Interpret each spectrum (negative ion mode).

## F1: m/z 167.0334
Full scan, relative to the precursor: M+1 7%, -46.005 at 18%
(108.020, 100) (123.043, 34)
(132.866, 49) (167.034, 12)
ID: Best ion formula, uncertain: C8H7O4-. Another ion of the same compound would help confirm this. It comes off at 2.5 min. CE 30.
Fragment ions: m/z 108.020 C6H4O2-•; m/z 123.043 C7H7O2- (loss of CO2); m/z 167.034 C8H7O4- precursor

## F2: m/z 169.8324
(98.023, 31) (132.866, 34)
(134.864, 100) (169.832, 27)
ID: Reads as inorganic or metal-containing ion. It comes off at 2.7 min. CE 30.

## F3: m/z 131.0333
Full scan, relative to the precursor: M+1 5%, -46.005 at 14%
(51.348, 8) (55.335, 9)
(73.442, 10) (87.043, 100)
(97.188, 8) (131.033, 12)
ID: Composition C5H7O4-; not identified further. A better scan would help confirm this. It comes off at 2.8 min. CE 30.
Fragment ions: m/z 87.043 C4H7O2- (loss of CO2); m/z 131.033 C5H7O4- precursor

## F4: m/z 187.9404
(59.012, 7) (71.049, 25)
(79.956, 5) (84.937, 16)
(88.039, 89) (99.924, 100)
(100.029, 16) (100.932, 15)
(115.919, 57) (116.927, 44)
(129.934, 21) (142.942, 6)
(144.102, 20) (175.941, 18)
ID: Reads as inorganic or metal-containing ion. It comes off at 2.9 min. CE 30.

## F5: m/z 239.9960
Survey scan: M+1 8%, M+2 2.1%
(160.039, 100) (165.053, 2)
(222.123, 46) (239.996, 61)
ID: C9H6NO5S-; most likely C9H7NO5S as [M-H]-. No structure assigned. It comes off at 2.9 min. CE 30.
Fragment ions: m/z 160.039 C9H6NO2- (loss of SO3); m/z 239.996 C9H6NO5S- precursor

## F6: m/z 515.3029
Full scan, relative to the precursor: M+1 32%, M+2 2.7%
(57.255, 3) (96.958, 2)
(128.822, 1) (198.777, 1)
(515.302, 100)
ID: Composition C27H47O7S-; not identified further. A better scan would help confirm this. It comes off at 3.0 min. CE 30.

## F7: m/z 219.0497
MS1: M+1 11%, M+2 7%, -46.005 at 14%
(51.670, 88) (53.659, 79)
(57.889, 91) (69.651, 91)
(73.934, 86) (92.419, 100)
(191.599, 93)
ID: Best ion formula, uncertain: C8H11O7-. A better scan would help confirm this. Some main peaks are unassigned, so the spectrum may be mixed. It comes off at 2.8 min. CE 30.

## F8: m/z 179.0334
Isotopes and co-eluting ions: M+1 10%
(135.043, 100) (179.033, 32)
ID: C9H7O4-; most likely C9H8O4 as [M-H]-. No structure assigned. A better scan would help confirm this. It comes off at 2.6 min. CE 30.
Fragment ions: m/z 135.043 C8H7O2- (loss of CO2); m/z 179.033 C9H7O4- precursor
Structure candidates for C9H8O4 [M-H]-, most likely first: Caffeic acid, O=C(O)C=Cc1ccc(O)c(O)c1 (0.15); not listed (0.85)

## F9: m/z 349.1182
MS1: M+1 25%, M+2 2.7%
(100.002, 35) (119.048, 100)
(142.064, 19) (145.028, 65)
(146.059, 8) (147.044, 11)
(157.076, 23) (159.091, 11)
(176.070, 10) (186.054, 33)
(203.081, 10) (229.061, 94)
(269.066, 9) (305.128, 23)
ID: [M-H]- of C20H18N2O4, probably O=C(C=Cc1ccc(O)cc1)NC(Cc1c[nH]c2ccccc12)C(=O)O. It comes off at 3.0 min. CE 30.
Fragment ions: m/z 100.002 C3H2NO3-; m/z 119.048 C8H7O-; m/z 142.064 C10H8N-; m/z 145.028 C9H5O2-; m/z 146.059 C9H8NO-; m/z 147.044 C9H7O2-; m/z 157.076 C10H9N2-; m/z 159.091 C10H11N2-; m/z 176.070 C10H10NO2-; m/z 186.054 C11H8NO2-; m/z 203.081 C11H11N2O2-; m/z 229.061 C12H9N2O3-; m/z 305.128 C19H17N2O2- (loss of CO2)
Structure candidates for C20H18N2O4 [M-H]-, most likely first: O=C(C=Cc1ccc(O)cc1)NC(Cc1c[nH]c2ccccc12)C(=O)O (0.75); not listed (0.25)

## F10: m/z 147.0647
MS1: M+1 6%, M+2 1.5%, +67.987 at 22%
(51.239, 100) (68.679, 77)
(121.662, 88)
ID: Best ion formula, uncertain: C6H11O4-. A better scan would help confirm this. Some main peaks are unassigned, so the spectrum may be mixed. It comes off at 2.8 min. CE 30.

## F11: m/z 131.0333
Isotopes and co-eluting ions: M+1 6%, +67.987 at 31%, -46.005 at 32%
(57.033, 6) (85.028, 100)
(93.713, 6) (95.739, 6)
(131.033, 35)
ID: Best ion formula, uncertain: C5H7O4-. A better scan would help confirm this. It comes off at 2.5 min. CE 30.
Fragment ions: m/z 57.033 C3H5O- (loss of C2H2O3); m/z 85.028 C4H5O2- (loss of CH2O2); m/z 131.033 C5H7O4- precursor

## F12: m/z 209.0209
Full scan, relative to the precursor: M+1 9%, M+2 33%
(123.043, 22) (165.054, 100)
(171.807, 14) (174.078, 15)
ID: Best ion formula, uncertain: C7H10ClO5-. Another ion of the same compound would help confirm this. It comes off at 2.9 min. CE 30.

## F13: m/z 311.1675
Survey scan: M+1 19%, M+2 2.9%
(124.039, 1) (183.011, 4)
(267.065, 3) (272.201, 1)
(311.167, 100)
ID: Best ion formula, uncertain: C17H27O3S-. It comes off at 3.0 min. CE 30.

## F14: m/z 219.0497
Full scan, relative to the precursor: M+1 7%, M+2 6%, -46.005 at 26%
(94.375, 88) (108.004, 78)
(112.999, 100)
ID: Composition C8H11O7-; not identified further. A better scan would help confirm this. Some main peaks are unassigned, so the spectrum may be mixed. It comes off at 2.6 min. CE 30.

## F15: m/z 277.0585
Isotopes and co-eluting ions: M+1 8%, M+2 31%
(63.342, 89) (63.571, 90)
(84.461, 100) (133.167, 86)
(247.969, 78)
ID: Composition C10H14ClN2O5-; not identified further. Another ion of the same compound would help confirm this. Some main peaks are unassigned, so the spectrum may be mixed. It comes off at 2.8 min. CE 30.

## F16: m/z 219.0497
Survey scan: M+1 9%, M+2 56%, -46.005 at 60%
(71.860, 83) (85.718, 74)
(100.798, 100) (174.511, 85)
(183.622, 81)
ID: Best ion formula, uncertain: C8H11O7-. A better scan would help confirm this. Some main peaks are unassigned, so the spectrum may be mixed. It comes off at 2.9 min. CE 30.

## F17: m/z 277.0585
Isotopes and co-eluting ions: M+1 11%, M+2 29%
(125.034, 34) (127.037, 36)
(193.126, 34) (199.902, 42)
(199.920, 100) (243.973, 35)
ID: Composition C10H14ClN2O5-; not identified further. Another ion of the same compound would help confirm this. Some main peaks are unassigned, so the spectrum may be mixed. It comes off at 2.8 min. CE 30.

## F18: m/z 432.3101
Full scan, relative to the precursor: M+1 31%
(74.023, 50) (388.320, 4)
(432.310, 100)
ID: [M-H]- of C26H43NO4, probably Glycolithocholic acid, CC(CCC(=O)NCC(=O)O)C1CCC2C3CCC4CC(O)CCC4(C)C3CCC12C. It comes off at 2.6 min. CE 30.
Fragment ions: m/z 74.023 C2H4NO2- glycinate; m/z 388.320 C25H42NO2- (loss of CO2); m/z 432.310 C26H42NO4- precursor
Structure candidates for C26H43NO4 [M-H]-, most likely first: Glycolithocholic acid, CC(CCC(=O)NCC(=O)O)C1CCC2C3CCC4CC(O)CCC4(C)C3CCC12C (0.74); not listed (0.26)

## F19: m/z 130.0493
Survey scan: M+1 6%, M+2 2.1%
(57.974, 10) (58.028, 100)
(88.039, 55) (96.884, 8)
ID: C5H8NO3-; most likely C5H9NO3 as [M-H]-. No structure assigned. A better scan would help confirm this. It comes off at 2.9 min. CE 30.
Fragment ions: m/z 58.028 C2H4NO- (loss of C3H4O2); m/z 88.039 C3H6NO2- (loss of C2H2O)
Structure candidates for C5H9NO3 [M-H]-, most likely first: N-acetylalanine, CC(=O)NC(C)C(=O)O (0.46); N-Acetyl-beta-alanine, CC(=O)NCCC(=O)O (0.16); not listed (0.38)

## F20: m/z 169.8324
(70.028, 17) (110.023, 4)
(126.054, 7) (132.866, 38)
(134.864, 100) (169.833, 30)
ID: Reads as inorganic or metal-containing ion. A better scan would help confirm this. It comes off at 2.4 min. CE 30.

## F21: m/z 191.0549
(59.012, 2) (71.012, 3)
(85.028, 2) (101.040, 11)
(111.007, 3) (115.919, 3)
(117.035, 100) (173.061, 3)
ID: Composition C7H11O6-; not identified further. A better scan would help confirm this. The spectrum may be mixed. It comes off at 2.9 min. CE 30.

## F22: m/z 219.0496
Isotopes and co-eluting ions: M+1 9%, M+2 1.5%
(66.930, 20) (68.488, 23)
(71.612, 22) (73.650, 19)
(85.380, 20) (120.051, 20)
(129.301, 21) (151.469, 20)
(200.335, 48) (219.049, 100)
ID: Best ion formula, uncertain: C8H11O7-. A better scan would help confirm this. Some main peaks are unassigned, so the spectrum may be mixed. It comes off at 2.4 min. CE 30.

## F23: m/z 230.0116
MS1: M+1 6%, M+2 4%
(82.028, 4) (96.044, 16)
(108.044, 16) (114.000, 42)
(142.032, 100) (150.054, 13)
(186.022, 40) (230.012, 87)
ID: [M-H]- of C8H9NO5S; best candidate, uncertain: O=C(O)C1CSC2(C(=O)O)CCC(=O)N12. It comes off at 2.9 min. CE 30.
Fragment ions: m/z 82.028 C4H4NO-; m/z 96.044 C5H6NO-; m/z 108.044 C6H6NO-; m/z 114.000 C4H4NOS-; m/z 142.032 C6H8NOS- (loss of C2O4); m/z 150.054 C8H8NO2- (loss of SO3); m/z 186.022 C7H8NO3S- (loss of CO2); m/z 230.012 C8H8NO5S- precursor
Structure candidates for C8H9NO5S [M-H]-, most likely first: O=C(O)C1CSC2(C(=O)O)CCC(=O)N12 (0.54); not listed (0.46)

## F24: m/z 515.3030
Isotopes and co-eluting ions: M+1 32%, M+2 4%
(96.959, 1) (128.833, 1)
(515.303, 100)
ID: C27H47O7S-; most likely C27H48O7S as [M-H]-. No structure assigned. Class: Steroids and steroid derivatives. A better scan would help confirm this. It comes off at 2.9 min. CE 30.
Fragment ions: m/z 96.959 HO4S-; m/z 515.303 C27H47O7S- precursor
Structure candidates for C27H48O7S [M-H]-, most likely first: CC(CO)CCCC(C)C1CCC2C3C(O)CC4C(O)C(OS(=O)(=O)O)CCC4(C)C3CCC12C (0.10); CC(CCCC(C)C1CCC2C3C(O)CC4C(O)C(O)CCC4(C)C3CCC12C)COS(=O)(=O)O (0.06); CC(C)C(CCC(C)C1CC(O)C2C3CC(O)C4CC(O)CCC4(C)C3CCC12C)OS(=O)(=O)O (0.06); CC(CCCC(C)C1CCC2C1(C)CCC1C3(C)CCC(O)CC3CC(O)C12O)COS(=O)(=O)O (0.04); not listed (0.74)

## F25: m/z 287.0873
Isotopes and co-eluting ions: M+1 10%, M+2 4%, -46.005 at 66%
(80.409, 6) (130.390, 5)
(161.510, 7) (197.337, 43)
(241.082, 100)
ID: Best ion formula, uncertain: C11H15N2O7-. A better scan would help confirm this. It comes off at 2.7 min. CE 30.
Fragment ions: m/z 241.082 C10H13N2O5- (loss of CH2O2)

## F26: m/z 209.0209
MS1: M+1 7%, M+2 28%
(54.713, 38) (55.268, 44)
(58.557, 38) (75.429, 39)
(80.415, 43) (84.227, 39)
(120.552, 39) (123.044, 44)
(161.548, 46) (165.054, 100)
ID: Best ion formula, uncertain: C7H10ClO5-. Another ion of the same compound would help confirm this. Some main peaks are unassigned, so the spectrum may be mixed. It comes off at 2.8 min. CE 30.

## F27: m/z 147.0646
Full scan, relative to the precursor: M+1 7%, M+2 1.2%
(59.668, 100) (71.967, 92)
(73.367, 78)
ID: Best ion formula, uncertain: C6H11O4-. A better scan would help confirm this. Some main peaks are unassigned, so the spectrum may be mixed. It comes off at 2.8 min. CE 30.

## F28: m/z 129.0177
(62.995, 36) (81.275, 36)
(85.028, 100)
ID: Composition C5H5O4-; not identified further. May be an in-source fragment. The spectrum may be mixed. It comes off at 2.4 min. CE 30.
Fragment ions: m/z 85.028 C4H5O2- (loss of CO2)

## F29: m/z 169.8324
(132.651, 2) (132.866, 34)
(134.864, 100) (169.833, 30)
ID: Reads as inorganic or metal-containing ion. A better scan would help confirm this. It comes off at 2.9 min. CE 30.

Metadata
Organism: Homo sapiens
Mass spectrometer: Thermo Q Exactive Plus Orbitrap
Material: jejunum lumen supernatant
Time: time point 11
Method: HILIC, negative mode
Run details: factor: Time point 11
Project: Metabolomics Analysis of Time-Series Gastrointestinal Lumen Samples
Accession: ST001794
